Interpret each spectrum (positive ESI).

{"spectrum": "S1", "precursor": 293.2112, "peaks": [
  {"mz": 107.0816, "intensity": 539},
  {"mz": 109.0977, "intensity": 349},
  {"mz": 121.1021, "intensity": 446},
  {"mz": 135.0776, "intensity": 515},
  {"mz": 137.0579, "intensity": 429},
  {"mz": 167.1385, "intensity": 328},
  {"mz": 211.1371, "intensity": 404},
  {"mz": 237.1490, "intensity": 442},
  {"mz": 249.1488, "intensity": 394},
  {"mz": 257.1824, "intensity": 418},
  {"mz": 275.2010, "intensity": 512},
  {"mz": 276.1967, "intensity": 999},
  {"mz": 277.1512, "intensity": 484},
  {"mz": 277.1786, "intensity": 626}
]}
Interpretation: Ion formula probably C18H29O3+. Much of the strong signal is not assigned to this ion. RT 3.5 min.

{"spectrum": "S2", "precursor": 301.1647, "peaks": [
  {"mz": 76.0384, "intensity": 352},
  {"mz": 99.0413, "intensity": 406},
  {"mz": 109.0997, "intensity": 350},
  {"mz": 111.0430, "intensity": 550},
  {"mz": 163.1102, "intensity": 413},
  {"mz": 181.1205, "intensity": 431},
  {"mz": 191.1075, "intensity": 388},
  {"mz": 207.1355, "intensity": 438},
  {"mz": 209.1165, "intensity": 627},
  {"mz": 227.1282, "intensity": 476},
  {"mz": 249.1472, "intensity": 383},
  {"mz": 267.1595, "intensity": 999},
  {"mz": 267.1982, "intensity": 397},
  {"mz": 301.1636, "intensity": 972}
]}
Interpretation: Ion formula probably C15H25O6+. Much of the strong signal is not assigned to this ion. RT 3.3 min.

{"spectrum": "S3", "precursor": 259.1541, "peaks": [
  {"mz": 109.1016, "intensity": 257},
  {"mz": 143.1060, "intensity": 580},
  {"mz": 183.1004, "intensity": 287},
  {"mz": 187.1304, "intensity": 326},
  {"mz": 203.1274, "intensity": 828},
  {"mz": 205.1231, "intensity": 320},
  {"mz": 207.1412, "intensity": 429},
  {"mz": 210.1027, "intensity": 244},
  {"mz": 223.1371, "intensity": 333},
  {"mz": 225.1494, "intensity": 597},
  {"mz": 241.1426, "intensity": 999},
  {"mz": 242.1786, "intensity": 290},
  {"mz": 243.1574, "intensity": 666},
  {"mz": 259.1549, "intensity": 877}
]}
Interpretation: Precursor loses H2O to 241.1426. Ranked ion formulas (unconfirmed): C13H23O5+ 0.90. The first would be C13H22O5 as [M+H]+. If C13H23O5+: fragments: 241.1426 C13H21O4+, 203.1274 C10H19O4+, 183.1004 C10H15O3+, 143.1060 C8H15O2+, 109.1016 C8H13+. RT 3.4 min.

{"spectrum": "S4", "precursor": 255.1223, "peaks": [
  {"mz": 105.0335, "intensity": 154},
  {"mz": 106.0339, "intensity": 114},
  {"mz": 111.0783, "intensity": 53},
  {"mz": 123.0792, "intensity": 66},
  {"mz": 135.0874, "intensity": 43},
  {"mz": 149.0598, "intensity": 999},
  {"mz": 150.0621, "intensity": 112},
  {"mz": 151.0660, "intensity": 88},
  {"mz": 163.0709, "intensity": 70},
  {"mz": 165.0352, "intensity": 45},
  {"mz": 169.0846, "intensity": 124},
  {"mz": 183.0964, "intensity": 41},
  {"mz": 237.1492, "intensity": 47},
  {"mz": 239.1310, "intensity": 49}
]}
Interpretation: Ion formula probably C13H19O5+. RT 3.5 min.
Peak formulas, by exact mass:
105.0335 C7H5O+
123.0792 C8H11O+
149.0598 C9H9O2+
169.0846 C9H13O3+ (loss of C4H6O2)

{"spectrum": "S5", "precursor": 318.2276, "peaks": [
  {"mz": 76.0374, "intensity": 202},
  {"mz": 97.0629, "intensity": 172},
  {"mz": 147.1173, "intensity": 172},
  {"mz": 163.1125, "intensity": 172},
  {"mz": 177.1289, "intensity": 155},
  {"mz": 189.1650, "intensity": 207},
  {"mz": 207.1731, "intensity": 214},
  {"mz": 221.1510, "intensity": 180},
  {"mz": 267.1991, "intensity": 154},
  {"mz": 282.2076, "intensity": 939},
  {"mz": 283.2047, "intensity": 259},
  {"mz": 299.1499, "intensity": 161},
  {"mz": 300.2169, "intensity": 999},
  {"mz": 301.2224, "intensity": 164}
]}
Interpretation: Ion formula probably C16H32NO5+. RT 3.3 min.

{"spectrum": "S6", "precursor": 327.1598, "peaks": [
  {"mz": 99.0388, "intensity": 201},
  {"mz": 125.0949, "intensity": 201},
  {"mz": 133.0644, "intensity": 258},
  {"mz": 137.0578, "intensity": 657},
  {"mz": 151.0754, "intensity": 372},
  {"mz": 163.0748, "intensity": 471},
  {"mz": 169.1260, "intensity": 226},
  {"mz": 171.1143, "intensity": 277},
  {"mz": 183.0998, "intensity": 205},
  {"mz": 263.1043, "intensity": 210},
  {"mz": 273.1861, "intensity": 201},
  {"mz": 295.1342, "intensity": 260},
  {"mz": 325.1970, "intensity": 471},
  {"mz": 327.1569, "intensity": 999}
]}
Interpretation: Ion formula probably C20H23O4+. RT 3.0 min.

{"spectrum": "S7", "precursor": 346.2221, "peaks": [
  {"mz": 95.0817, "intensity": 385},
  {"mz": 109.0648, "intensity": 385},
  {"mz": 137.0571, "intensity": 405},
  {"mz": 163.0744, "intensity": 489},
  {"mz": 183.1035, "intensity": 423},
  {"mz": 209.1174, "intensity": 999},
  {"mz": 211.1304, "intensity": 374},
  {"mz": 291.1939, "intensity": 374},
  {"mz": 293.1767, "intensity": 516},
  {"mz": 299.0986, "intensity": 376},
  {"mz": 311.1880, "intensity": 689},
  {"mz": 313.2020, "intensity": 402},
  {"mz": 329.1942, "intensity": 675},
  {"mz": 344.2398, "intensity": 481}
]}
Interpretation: Ion formula probably C17H32NO6+. The call may need more than this one scan. Much of the strong signal is not assigned to this ion. RT 3.3 min.

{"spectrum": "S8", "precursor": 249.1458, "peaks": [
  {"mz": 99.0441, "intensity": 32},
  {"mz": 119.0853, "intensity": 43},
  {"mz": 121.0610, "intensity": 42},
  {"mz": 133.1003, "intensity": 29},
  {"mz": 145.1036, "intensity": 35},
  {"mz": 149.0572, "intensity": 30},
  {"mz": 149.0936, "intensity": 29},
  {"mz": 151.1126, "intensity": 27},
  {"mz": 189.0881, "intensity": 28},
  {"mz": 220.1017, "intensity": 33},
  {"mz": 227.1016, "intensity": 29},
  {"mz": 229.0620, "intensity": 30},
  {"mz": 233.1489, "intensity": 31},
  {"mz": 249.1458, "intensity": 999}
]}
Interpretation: Ion formula probably C13H22NaO3+. This ion alone may not settle the call. RT 3.5 min.

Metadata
Organism: Homo sapiens
Acquired on: maXis
Preparation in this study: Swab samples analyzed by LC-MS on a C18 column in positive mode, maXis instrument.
Sample: method: C18 column, positive mode, maXis; material: skin swab, ear
Project: Surferbiome London
